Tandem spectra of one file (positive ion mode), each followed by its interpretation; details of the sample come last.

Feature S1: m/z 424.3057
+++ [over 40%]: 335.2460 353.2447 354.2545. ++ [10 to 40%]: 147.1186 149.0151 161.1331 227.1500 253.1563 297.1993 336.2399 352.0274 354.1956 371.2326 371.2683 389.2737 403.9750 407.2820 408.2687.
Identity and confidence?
Best ion formula, uncertain: C24H42NO5+. Some main peaks are unassigned, so the spectrum may be mixed. It comes off at 6.1 min.

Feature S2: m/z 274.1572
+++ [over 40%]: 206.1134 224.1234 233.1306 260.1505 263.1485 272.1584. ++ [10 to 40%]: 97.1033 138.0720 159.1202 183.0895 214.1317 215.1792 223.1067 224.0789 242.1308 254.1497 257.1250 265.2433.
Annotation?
Mass differences fit CH4O to 242.1308. Formula: undetermined. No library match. It comes off at 6.2 min.

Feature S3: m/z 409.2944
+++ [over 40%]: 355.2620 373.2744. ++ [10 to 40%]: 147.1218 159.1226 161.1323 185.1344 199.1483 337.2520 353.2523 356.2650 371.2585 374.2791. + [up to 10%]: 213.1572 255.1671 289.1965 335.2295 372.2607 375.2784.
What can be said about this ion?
Mass differences fit 2 H2O to 373.2744. Formula: undetermined. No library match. It comes off at 6.4 min.

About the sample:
Source: Mus musculus
MS platform: Bruker impact HD (Q-TOF)
Preparation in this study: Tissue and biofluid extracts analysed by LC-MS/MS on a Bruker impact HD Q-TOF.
Sample metadata: time: embryonic day 17.5; material: colon; treatment: saline (vehicle control)
Project: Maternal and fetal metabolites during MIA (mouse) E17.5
